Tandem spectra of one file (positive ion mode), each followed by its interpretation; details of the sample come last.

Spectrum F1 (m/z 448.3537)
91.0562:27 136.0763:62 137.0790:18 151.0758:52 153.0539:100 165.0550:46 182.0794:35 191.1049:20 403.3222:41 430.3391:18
By mass alone: 151.0758 C9H11O2+, 136.0763 C8H10NO+. Ranked ion formulas (unconfirmed): C24H51NO4P+, score 0.66. If right, neutral C24H50NO4P, [M+H]+. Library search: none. Retention 7.7 min.

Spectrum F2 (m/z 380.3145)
91.0560:8 93.0693:11[C7H9+] 95.0856:22[C7H11+] 105.0720:9 109.1036:10 118.0864:100[C5H12NO2+] 119.0897:9 121.1029:9 161.1328:9[C12H17+] 263.2304:8
Tentatively the lipid FA 18:2 amide of valine (C23H41NO3, [M+H]+). This scan alone may not settle the call. Retention 7.7 min.

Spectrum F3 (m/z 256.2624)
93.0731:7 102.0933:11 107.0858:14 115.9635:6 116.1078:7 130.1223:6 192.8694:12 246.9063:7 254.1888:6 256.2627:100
Composition C16H34NO+; not identified further. This scan alone may not settle the call. Retention 7.7 min.

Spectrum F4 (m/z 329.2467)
91.0548:55[C7H7+] 105.0708:64 107.0863:53[C8H11+] 117.0699:75[C9H9+] 119.0865:74 121.1017:56[C9H13+] 131.0862:81[C10H11+ (loss of C12H22O2)] 133.1002:82[C10H13+ (loss of C12H20O2)] 145.1007:100[C11H13+ (loss of C11H20O2)] 147.1176:69[C11H15+ (loss of C11H18O2)]
Composition C22H33O2+; not identified further. This scan alone may not settle the call. Retention 7.8 min.

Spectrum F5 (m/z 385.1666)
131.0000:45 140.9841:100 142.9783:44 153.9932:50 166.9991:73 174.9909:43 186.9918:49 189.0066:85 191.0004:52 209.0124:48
Likely metal adduct ion. Retention 7.8 min.

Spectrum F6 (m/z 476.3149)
117.0709:7 119.0843:6 120.0816:100[C8H10N+] 121.0851:8 131.0844:17[C10H11+] 143.0848:8[C11H11+] 145.1006:7[C11H13+] 157.1007:9[C12H13+] 166.0859:21[C9H12NO2+] 173.1322:6[C13H17+]
Best ion formula, uncertain: C31H42NO3+. This scan alone may not settle the call. Retention 7.8 min.

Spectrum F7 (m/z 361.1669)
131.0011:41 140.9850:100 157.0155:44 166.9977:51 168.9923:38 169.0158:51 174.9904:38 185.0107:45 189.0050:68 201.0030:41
Likely metal adduct ion. Retention 7.9 min.

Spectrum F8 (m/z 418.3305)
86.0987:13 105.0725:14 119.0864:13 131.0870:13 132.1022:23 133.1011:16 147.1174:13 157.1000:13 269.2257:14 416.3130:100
Best ion formula, uncertain: C26H44NO3+. This scan alone may not settle the call. Retention 7.9 min.

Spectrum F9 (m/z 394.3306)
86.0970:54[C5H12N+] 95.0866:10 109.1024:15 119.0861:7[C9H11+] 121.1013:7[C9H13+] 123.1171:9[C9H15+] 132.1020:100[C6H14NO2+] 133.1031:15 161.1319:7[C12H17+] 263.2375:10[C18H31O+ (loss of C6H13NO2)]
Likely the lipid FA 18:2 amide of leucine (C24H43NO3, [M+H]+). Retention 7.9 min.

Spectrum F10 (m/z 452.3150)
120.0798:100[C8H10N+] 121.0831:11 131.0851:8[C10H11+] 133.1018:21[C10H13+] 166.0850:34 171.1154:10 188.0653:21 203.1796:25[C15H23+] 450.2967:68 452.3097:8
Tentatively the lipid FA 20:4 amide of phenylalanine (C29H41NO3, [M+H]+). This scan alone may not settle the call. Retention 7.9 min.

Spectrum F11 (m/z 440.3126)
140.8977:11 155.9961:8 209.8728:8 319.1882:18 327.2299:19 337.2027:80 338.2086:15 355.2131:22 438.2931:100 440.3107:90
Best ion formula, uncertain: C26H43NNaO3+. Another ion of the same compound would help confirm this. Retention 7.9 min.

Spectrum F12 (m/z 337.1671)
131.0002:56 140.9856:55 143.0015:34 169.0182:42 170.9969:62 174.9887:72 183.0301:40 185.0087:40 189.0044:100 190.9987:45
Likely metal adduct ion. Retention 8.0 min.

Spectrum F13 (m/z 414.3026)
102.0574:10 104.0538:63 120.0815:33[C8H10N+] 133.0320:100[C5H9O2S+] 150.0586:68[C5H12NO2S+] 152.0556:10 202.1578:12[C14H20N+] 366.2991:48[C22H40NO3+ (loss of CH4S)] 367.3005:15 412.2853:27
Likely the lipid FA 18:1 amide of methionine (C23H43NO3S, [M+H]+). This scan alone may not settle the call. Retention 8.0 min.

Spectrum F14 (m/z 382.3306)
95.0863:25[C7H11+] 107.0880:7 109.1022:20 110.1083:7 111.1167:9[C8H15+] 118.0859:100[C5H12NO2+] 121.1016:28[C9H13+] 135.1166:10[C10H15+] 183.0045:7 265.2496:13
Likely formula C23H43NO3 ([M+H]+, ion C23H44NO3+). This scan alone may not settle the call. Retention 8.1 min.

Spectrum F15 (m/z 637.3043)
147.1172:10[C11H15+] 239.0453:9[C4H17O7P2+] 337.0249:35 393.0852:51[C15H23O8P2+] 469.1255:15 525.1811:38[C25H35O8P2+ (loss of C8H16)] 581.2426:100[C29H43O8P2+ (loss of C4H8)] 582.2425:23 583.2514:10 637.3036:25[C33H51O8P2+ precursor]
Best ion formula, uncertain: C33H51O8P2+. Retention 8.1 min.
Ranked candidates for C33H50O8P2 [M+H]+: CC(C)(C)c1ccc(OP2(=O)OCC3(CO2)COP(=O)(Oc2ccc(C(C)(C)C)cc2C(C)(C)C)OC3)c(C(C)(C)C)c1 47%; not listed 53%

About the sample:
Organism: Mus musculus
MS platform: impact
Run details: extract: methanol-water (1:1); material: caecum tissue; health: healthy; method: C18 RP-UHPLC, Bruker Maxis Impact, positive ESI
Data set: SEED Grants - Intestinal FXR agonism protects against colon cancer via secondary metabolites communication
